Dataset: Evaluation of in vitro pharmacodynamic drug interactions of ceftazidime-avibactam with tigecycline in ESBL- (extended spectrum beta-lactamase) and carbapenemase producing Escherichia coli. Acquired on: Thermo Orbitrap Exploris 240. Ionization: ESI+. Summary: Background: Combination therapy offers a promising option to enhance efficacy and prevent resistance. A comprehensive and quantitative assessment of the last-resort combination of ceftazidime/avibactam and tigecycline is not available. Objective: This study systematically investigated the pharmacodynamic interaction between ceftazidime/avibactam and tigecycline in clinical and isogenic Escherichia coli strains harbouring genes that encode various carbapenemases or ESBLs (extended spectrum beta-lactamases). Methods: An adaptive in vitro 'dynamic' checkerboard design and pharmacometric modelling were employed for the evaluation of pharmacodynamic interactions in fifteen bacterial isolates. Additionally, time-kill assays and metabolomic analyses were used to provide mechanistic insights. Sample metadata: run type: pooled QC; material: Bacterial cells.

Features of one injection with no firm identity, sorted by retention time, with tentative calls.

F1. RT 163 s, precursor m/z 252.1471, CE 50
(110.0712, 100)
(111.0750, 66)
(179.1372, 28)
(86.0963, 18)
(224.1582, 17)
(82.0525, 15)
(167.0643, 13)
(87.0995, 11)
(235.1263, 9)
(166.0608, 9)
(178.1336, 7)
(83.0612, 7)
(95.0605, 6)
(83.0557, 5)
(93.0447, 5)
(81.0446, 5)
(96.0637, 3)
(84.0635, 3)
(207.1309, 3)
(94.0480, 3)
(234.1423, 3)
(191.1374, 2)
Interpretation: By mass alone: 110.0712 C5H8N3+, 95.0605 C5H7N2+, 93.0447 C5H5N2+, 86.0963 C5H12N+. Possible markers: 110.0712 (histidine immonium), 86.0963 (leucine or isoleucine immonium). Formula: undetermined. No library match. The spectrum may be mixed.

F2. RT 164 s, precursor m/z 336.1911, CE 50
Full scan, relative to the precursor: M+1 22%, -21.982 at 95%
(120.0806, 100) (C8H10N+)
(72.0807, 47) (C4H10N+)
(219.1496, 12) (C13H19N2O+)
(103.0544, 4) (C8H7+)
(55.0542, 3)
(276.7491, 3)
(56.9568, 2)
(220.7529, 2)
Interpretation: C17H26N3O4+; most likely C17H25N3O4 as [M+H]+. No structure assigned.
Chance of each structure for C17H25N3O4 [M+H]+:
- 0.30 Phe-Val-Ala, CC(NC(=O)C(NC(=O)C(N)Cc1ccccc1)C(C)C)C(=O)O
- 0.09 Val-Phe-Ala, CC(NC(=O)C(Cc1ccccc1)NC(=O)C(N)C(C)C)C(=O)O
- 0.04 Val-Ala-Phe, CC(NC(=O)C(N)C(C)C)C(=O)NC(Cc1ccccc1)C(=O)O
- 0.57 not listed

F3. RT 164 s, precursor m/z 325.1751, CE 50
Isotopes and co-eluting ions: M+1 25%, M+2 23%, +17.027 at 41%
(70.0650, 100) (C4H8N+)
(166.0861, 83) (C9H12NO2+)
(97.0284, 80) (C5H5O2+)
(325.1741, 26) (C16H25N2O5+ precursor)
(110.0712, 19)
(180.0775, 14) (C10H12O3+•)
(138.0914, 12) (C8H12NO+)
(69.0334, 12) (C4H5O+)
(120.0812, 10) (C8H10N+)
(279.1701, 10) (C15H23N2O3+)
(86.0964, 7) (C5H12N+)
(72.0807, 5) (C4H10N+)
(81.0328, 5) (C5H5O+)
(208.0727, 5)
(68.0493, 5) (C4H6N+)
(97.1028, 5)
(282.2959, 4)
(164.0228, 4)
(301.9519, 4)
(228.1254, 4)
(116.9104, 4)
Interpretation: C16H25N2O5+; most likely C16H24N2O5 as [M+H]+. No structure assigned.

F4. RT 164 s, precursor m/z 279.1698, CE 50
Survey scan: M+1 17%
(86.0963, 100) (C5H12N+)
(120.0806, 19) (C8H10N+)
(166.0860, 6) (C9H12NO2+)
Interpretation: [M+H]+ of C15H22N2O3; a weak lead is H-Leu-Phe-OH, CC(C)CC(N)C(=O)NC(Cc1ccccc1)C(=O)O or something close to it. Likely class: Carboxylic acids and derivatives.
Chance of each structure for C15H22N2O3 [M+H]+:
- 0.53 H-Leu-Phe-OH, CC(C)CC(N)C(=O)NC(Cc1ccccc1)C(=O)O
- 0.06 H-Ile-Phe, CCC(C)C(N)C(=O)NC(Cc1ccccc1)C(=O)O
- 0.41 not listed

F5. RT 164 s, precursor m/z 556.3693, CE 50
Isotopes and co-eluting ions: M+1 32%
(70.0649, 100) (C4H8N+)
(86.0965, 80) (C5H12N+)
(72.0808, 62) (C4H10N+)
(132.1031, 19)
(231.1687, 19)
(65.9204, 16)
Interpretation: Ion formula probably C27H50N5O7+.

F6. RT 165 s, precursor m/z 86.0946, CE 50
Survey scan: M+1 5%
(86.0963, 100) (C5H12N+ precursor)
(44.0494, 87) (C2H6N+)
(69.0698, 46) (C5H9+)
(41.0385, 21) (C3H5+)
(43.0541, 12) (C3H7+)
(57.0572, 11)
(58.0650, 5) (C3H8N+)
(42.0337, 2)
Interpretation: C5H12N+; most likely C5H11N as [M+H]+. No structure assigned.
Chance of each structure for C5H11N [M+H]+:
- 0.11 Piperidine, C1CCNCC1
- 0.89 not listed

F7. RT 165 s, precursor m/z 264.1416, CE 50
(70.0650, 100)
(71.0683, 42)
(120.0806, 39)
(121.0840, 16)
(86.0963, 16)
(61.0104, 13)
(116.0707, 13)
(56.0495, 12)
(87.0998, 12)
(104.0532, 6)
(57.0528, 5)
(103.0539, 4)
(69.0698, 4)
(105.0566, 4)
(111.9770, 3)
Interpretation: Ion formula probably C14H19N2O3+. The selected precursor is its M+1 isotope peak.

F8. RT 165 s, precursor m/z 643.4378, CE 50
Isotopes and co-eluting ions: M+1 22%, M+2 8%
(70.0650, 100) (C4H8N+)
(169.1336, 32) (C9H17N2O+)
(72.0808, 14) (C4H10N+)
(328.2222, 11) (C16H30N3O4+)
(197.1288, 9) (C10H17N2O2+)
(152.0387, 6)
(183.1515, 6)
(557.0532, 5)
(624.8566, 5)
(84.1066, 5)
Interpretation: Ion formula probably C31H59N6O8+.

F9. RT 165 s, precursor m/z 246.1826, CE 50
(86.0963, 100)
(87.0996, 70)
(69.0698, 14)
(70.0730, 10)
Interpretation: By mass alone: 86.0963 C5H12N+, 69.0698 C5H9+. Possible markers: 86.0963 (leucine or isoleucine immonium). Formula: undetermined. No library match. The spectrum may be mixed.

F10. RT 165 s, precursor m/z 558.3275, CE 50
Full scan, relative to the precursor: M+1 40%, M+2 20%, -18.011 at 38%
(70.0650, 100) (C4H8N+)
(263.1386, 34) (C14H19N2O3+)
(360.1915, 16) (C19H26N3O4+)
(72.0807, 14) (C4H10N+)
(98.0604, 8) (C5H8NO+)
(86.0970, 3)
(181.9198, 3)
(120.0799, 3)
(64.0444, 3)
(107.9115, 3)
(73.0766, 3)
Interpretation: Likely CC(C)C(N)C(=O)NC(C(=O)N1CCCC1C(=O)N1CCCC1C(=O)NC(Cc1ccccc1)C(=O)O)C(C)C or a close isomer (C29H43N5O6, [M+H]+). Likely class: Polypeptides.
Chance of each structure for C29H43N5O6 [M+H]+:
- 0.78 CC(C)C(N)C(=O)NC(C(=O)N1CCCC1C(=O)N1CCCC1C(=O)NC(Cc1ccccc1)C(=O)O)C(C)C
- 0.22 not listed

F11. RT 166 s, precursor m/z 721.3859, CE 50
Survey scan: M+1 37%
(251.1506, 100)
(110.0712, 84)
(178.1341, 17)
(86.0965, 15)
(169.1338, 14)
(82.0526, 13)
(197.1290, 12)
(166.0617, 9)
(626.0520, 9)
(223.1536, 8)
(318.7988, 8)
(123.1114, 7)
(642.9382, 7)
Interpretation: By mass alone: 169.1338 C9H17N2O+, 110.0712 C5H8N3+, 86.0965 C5H12N+. Possible markers: 110.0712 (histidine immonium). Formula: undetermined. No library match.

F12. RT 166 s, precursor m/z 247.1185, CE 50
(86.0963, 100)
(219.1239, 64) (C11H15N4O+)
(87.0996, 57)
(247.1187, 49) (C12H15N4O2+ precursor)
(120.0807, 49) (C8H10N+)
(82.0524, 33)
(158.0600, 31) (C10H8NO+)
(72.0806, 30) (C4H10N+)
(201.1016, 25)
(136.0760, 18) (C8H10NO+)
(88.1031, 17)
(130.0654, 17) (C9H8N+)
(110.0711, 15) (C5H8N3+)
(139.0864, 15) (C7H11N2O+)
(82.0653, 14) (C5H8N+)
(174.1023, 13) (C10H12N3+)
(69.0699, 12) (C5H9+)
(70.0653, 12) (C4H8N+)
(81.0446, 8) (C4H5N2+)
(87.0933, 8)
(151.0865, 7) (C8H11N2O+)
(84.0441, 6) (C4H6NO+)
(179.0822, 6) (C9H11N2O2+)
(55.0541, 6) (C4H7+)
(70.0731, 5)
(119.0499, 5) (C8H7O+)
(146.8531, 5)
(102.0553, 5) (C4H8NO2+)
Interpretation: Ion formula probably C12H15N4O2+. The spectrum may be mixed.
Chance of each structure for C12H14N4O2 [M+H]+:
- 0.08 O=C1NC(Cc2cnc[nH]2)C(=O)N2C=CCCC12 (in silico)
- 0.03 CC(C)C=c1[nH]c(=O)c(=Cc2c[nH]cn2)nc1O
- 0.89 not listed

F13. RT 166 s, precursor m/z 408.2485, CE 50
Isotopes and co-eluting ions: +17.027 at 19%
(86.0963, 100) (C5H12N+)
(136.0758, 17) (C8H10NO+)
(120.0809, 10) (C8H10N+)
(199.1805, 8) (C11H23N2O+)
(228.2559, 7)
(228.1683, 6)
(228.2070, 5) (C12H26N3O+)
(167.1800, 5) (C12H23+)
(93.1281, 5)
(337.8255, 4)
(156.0807, 4) (C11H10N+)
Interpretation: [M+H]+ of C21H33N3O5; a weak lead is Leu-Ile-Tyr, CCC(C)C(NC(=O)C(N)CC(C)C)C(=O)NC(Cc1ccc(O)cc1)C(=O)O or something close to it.
Chance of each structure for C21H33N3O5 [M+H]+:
- 0.16 Leu-Leu-Tyr, CC(C)CC(N)C(=O)NC(CC(C)C)C(=O)NC(Cc1ccc(O)cc1)C(=O)O
- 0.09 Ile-Leu-Tyr, CCC(C)C(N)C(=O)NC(CC(C)C)C(=O)NC(Cc1ccc(O)cc1)C(=O)O
- 0.06 Leu-Ile-Tyr, CCC(C)C(NC(=O)C(N)CC(C)C)C(=O)NC(Cc1ccc(O)cc1)C(=O)O
- 0.04 Ile-Ile-Tyr, CCC(C)C(N)C(=O)NC(C(=O)NC(Cc1ccc(O)cc1)C(=O)O)C(C)CC
- 0.65 not listed

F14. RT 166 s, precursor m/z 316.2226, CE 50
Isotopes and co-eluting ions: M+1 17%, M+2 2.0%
(72.0806, 100) (C4H10N+)
(171.1491, 17) (C9H19N2O+)
(55.0541, 7) (C4H7+)
(86.0963, 6) (C5H12N+)
(217.1541, 3)
Interpretation: Likely CC(C)C(N)C(=O)NC(C(=O)NC(C(=O)O)C(C)C)C(C)C or a close isomer (C15H29N3O4, [M+H]+). Likely class: Polypeptides.
Chance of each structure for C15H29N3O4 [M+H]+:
- 0.77 CC(C)C(N)C(=O)NC(C(=O)NC(C(=O)O)C(C)C)C(C)C
- 0.23 not listed

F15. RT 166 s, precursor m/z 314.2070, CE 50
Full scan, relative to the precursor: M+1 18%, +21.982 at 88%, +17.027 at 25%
(70.0650, 100) (C4H8N+)
(169.1334, 19) (C9H17N2O+)
(72.0807, 13) (C4H10N+)
(197.1293, 3)
(86.0964, 2)
(217.1537, 2)
Interpretation: [M+H]+ of C15H27N3O4; a weak lead is Pro-Val-Val, CC(C)C(NC(=O)C(NC(=O)C1CCCN1)C(C)C)C(=O)O or something close to it.
Chance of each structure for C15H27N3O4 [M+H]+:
- 0.67 Pro-Val-Val, CC(C)C(NC(=O)C(NC(=O)C1CCCN1)C(C)C)C(=O)O
- 0.33 not listed

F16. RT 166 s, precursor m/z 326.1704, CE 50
(70.0650, 100) (C4H8N+)
(229.1547, 12) (C11H21N2O3+)
(84.0443, 6) (C4H6NO+)
(183.1489, 6) (C10H19N2O+)
(72.0806, 4) (C4H10N+)
(181.0972, 3)
(98.0601, 3)
(86.0962, 3)
(116.0703, 3)
(97.0283, 2)
Interpretation: C15H24N3O5+; most likely C15H23N3O5 as [M+H]+. No structure assigned. The spectrum may be mixed.
Chance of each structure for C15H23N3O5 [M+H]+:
- 0.10 CC(C)C(NC(=O)C1CCCN1C(=O)C1CCC(=O)N1)C(=O)O (in silico)
- 0.90 not listed

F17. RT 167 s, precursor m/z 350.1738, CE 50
(120.0806, 100) (C8H10N+)
(173.1283, 56) (C8H17N2O2+)
(72.0808, 49) (C4H10N+)
(237.1204, 39)
(74.0600, 22) (C3H8NO+)
(101.0710, 22) (C4H9N2O+)
(56.0494, 15) (C3H6N+)
(191.1183, 14) (C11H15N2O+)
(251.1372, 12)
(128.1072, 12) (C7H14NO+)
(138.0532, 9)
(86.0963, 8) (C5H12N+)
(140.0679, 7)
(263.1323, 6)
(84.0441, 6) (C4H6NO+)
(73.0925, 6)
(150.1295, 6)
(76.0475, 6)
(86.0748, 5)
Interpretation: Ion formula probably C14H28N3O5S+. This spectrum alone may not be enough to confirm it. The spectrum may be mixed.
Chance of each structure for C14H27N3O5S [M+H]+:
- 0.28 Thr-Val-Met, CSCCC(NC(=O)C(NC(=O)C(N)C(C)O)C(C)C)C(=O)O
- 0.72 not listed

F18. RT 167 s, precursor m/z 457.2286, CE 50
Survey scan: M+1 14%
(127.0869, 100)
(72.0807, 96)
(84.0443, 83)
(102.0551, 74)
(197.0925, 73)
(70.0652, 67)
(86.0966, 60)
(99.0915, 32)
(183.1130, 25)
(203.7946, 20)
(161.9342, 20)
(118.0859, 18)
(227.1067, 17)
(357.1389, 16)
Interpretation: By mass alone: 127.0869 C6H11N2O+, 118.0859 C5H12NO2+, 102.0551 C4H8NO2+, 99.0915 C5H11N2+, 86.0966 C5H12N+, 84.0443 C4H6NO+, 72.0807 C4H10N+, 70.0652 C4H8N+. Possible markers: 86.0966 (leucine or isoleucine immonium), 84.0443 (glutamate or glutamine fragment), 70.0652 (proline immonium). Formula: undetermined. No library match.

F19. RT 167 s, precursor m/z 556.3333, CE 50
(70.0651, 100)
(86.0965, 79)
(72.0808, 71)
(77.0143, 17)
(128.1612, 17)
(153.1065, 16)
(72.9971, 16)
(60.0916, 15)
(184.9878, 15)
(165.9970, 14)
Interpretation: By mass alone: 86.0965 C5H12N+, 72.0808 C4H10N+, 70.0651 C4H8N+. Possible markers: 86.0965 (leucine or isoleucine immonium), 70.0651 (proline immonium). Formula: undetermined. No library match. The spectrum may be mixed.
